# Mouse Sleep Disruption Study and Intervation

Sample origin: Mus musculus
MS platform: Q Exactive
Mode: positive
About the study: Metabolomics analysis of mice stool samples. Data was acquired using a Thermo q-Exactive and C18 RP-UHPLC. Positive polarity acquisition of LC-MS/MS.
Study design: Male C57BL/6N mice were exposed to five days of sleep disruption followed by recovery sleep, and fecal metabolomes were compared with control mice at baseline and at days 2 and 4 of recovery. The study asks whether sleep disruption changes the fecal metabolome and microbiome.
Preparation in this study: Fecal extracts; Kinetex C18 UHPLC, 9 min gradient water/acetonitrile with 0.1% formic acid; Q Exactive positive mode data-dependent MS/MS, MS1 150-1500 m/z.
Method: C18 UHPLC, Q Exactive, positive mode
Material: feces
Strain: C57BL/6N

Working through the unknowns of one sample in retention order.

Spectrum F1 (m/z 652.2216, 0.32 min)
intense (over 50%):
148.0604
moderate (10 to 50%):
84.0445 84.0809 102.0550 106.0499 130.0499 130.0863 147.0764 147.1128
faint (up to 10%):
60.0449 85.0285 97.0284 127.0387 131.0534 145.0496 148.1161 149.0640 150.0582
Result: Fragments with one fitting formula: 147.1128 C6H15N2O2+, 147.0764 C5H11N2O3+, 130.0499 C5H8NO3+, 106.0499 C3H8NO3+, 102.0550 C4H8NO2+, 84.0809 C5H10N+, 84.0445 C4H6NO+.

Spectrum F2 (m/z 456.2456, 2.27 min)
intense (over 50%):
70.0654 [C4H8N+] 72.0811 [C4H10N+] 86.0965 [C5H12N+] 163.0389 [C9H7O3+] 220.0971 [C12H14NO3+]
moderate (10 to 50%):
84.0446 [C4H6NO+] 84.0810 [C5H10N+] 98.0601 [C5H8NO+] 110.0713 [C5H8N3+] 116.0707 [C5H10NO2+] 120.0806 [C8H10N+] 136.0755 [C8H10NO+] 147.0440 [C9H7O2+] 148.0476 164.0422 178.0858 [C10H12NO2+] 204.1021 [C12H14NO2+] 206.1172 [C12H16NO2+] 221.1001 229.1540 [C11H21N2O3+] 263.1378 [C14H19N2O3+] 277.1904 [C16H25N2O2+] 293.2054 294.2171 [C16H28N3O2+] 308.1967 [C16H26N3O3+] 309.1995 360.1927 [C19H26N3O4+ (C6H8O lost)] 456.2474 [C25H34N3O5+ (precursor)]
Result: C25H34N3O5+; most likely C25H33N3O5 as [M+H]+. No structure assigned. Estimated probability 0.79.
Structure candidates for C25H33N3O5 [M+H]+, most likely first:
O=C(C=Cc1ccc(O)c(O)c1)NCCCNCCCCNC(=O)CCc1ccc(O)cc1 (in silico): 0.06
NCCCCN(CCCNC(=O)CCc1ccc(O)cc1)C(=O)C=Cc1ccc(O)c(O)c1 (in silico): 0.04
other: 0.90

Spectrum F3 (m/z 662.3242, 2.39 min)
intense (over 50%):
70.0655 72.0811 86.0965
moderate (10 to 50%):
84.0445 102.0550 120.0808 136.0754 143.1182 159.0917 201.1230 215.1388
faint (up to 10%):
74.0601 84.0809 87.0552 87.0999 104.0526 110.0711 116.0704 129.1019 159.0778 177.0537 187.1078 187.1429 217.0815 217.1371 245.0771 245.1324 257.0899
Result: Fragments with one fitting formula: 159.0917 C10H11N2+, 143.1182 C7H15N2O+, 120.0808 C8H10N+, 116.0704 C5H10NO2+, 110.0711 C5H8N3+, 102.0550 C4H8NO2+, 87.0552 C3H7N2O+, 86.0965 C5H12N+, 84.0809 C5H10N+, 84.0445 C4H6NO+, 74.0601 C3H8NO+, 72.0811 C4H10N+, 70.0655 C4H8N+.

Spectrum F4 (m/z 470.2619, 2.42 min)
intense (over 50%):
70.0654 [C4H8N+] 72.0810 [C4H10N+] 86.0965 [C5H12N+] 147.0440 [C9H7O2+] 177.0545 [C10H9O3+] 206.1174 [C12H16NO2+] 229.1545 [C11H21N2O3+] 236.1277 [C13H18NO3+] 470.2636 [C26H36N3O5+ (precursor)]
moderate (10 to 50%):
84.0443 [C4H6NO+] 84.0809 [C5H10N+] 110.0713 [C5H8N3+] 116.0705 [C5H10NO2+] 120.0807 [C8H10N+] 145.0284 [C9H5O2+] 183.1491 [C10H19N2O+] 187.1083 [C8H15N2O3+] 204.1019 [C12H14NO2+] 215.1386 [C10H19N2O3+] 223.1442 [C12H19N2O2+] 277.1905 [C16H25N2O2+] 294.2166 [C16H28N3O2+] 307.1992 324.2277 [C17H30N3O3+]
faint (up to 10%):
129.1021 [C6H13N2O+] 137.0592 [C8H9O2+] 242.1497 [C11H20N3O3+] 325.2303
Result: C26H36N3O5+; most likely C26H35N3O5 as [M+H]+. No structure assigned. Estimated probability 0.78.
Structure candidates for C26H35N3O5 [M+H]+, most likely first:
COc1cc(C=CC(=O)N(CCCCNCCCN)C(=O)CCc2ccc(O)cc2)ccc1O (in silico): 0.08
COc1cc(C=CC(=O)N(CCCCN)CCCNC(=O)CCc2ccc(O)cc2)ccc1O (in silico): 0.04
other: 0.88

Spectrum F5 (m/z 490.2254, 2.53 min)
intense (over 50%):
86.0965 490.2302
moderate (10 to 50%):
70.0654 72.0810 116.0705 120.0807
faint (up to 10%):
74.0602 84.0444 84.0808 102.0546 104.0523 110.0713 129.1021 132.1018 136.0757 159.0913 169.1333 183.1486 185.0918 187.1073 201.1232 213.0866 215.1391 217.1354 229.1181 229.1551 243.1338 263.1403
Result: Ion formula probably C22H36NO11+. A better scan would help confirm this. Estimated probability 0.79.

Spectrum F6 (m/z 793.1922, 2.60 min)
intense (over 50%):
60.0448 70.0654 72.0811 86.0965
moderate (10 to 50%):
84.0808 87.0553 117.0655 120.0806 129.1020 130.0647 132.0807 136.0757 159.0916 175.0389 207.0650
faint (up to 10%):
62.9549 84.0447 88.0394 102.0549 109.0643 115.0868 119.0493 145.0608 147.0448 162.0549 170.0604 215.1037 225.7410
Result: Fragments with one fitting formula: 159.0916 C10H11N2+, 145.0608 C5H9N2O3+, 132.0807 C9H10N+, 130.0647 C9H8N+, 120.0806 C8H10N+, 117.0655 C4H9N2O2+, 115.0868 C5H11N2O+, 102.0549 C4H8NO2+, 88.0394 C3H6NO2+, 87.0553 C3H7N2O+, 86.0965 C5H12N+, 84.0808 C5H10N+, 84.0447 C4H6NO+, 72.0811 C4H10N+, 70.0654 C4H8N+, 60.0448 C2H6NO+.

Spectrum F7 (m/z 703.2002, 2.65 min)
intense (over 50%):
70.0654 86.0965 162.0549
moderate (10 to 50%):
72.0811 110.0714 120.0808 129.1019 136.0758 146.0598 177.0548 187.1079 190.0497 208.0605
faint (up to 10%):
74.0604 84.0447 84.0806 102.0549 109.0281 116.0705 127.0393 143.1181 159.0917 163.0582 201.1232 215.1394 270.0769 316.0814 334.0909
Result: Fragments with one fitting formula: 120.0808 C8H10N+, 86.0965 C5H12N+, 84.0806 C5H10N+, 84.0447 C4H6NO+, 74.0604 C3H8NO+, 72.0811 C4H10N+, 70.0654 C4H8N+.

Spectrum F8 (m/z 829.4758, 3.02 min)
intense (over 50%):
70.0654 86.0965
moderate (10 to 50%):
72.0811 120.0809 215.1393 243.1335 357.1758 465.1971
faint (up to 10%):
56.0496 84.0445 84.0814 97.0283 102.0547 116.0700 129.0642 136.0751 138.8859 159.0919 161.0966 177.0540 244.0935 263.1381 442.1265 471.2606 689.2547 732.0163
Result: Fragments with one fitting formula: 159.0919 C10H11N2+, 120.0809 C8H10N+, 116.0700 C5H10NO2+, 102.0547 C4H8NO2+, 86.0965 C5H12N+, 84.0814 C5H10N+, 84.0445 C4H6NO+, 72.0811 C4H10N+, 70.0654 C4H8N+, 56.0496 C3H6N+.
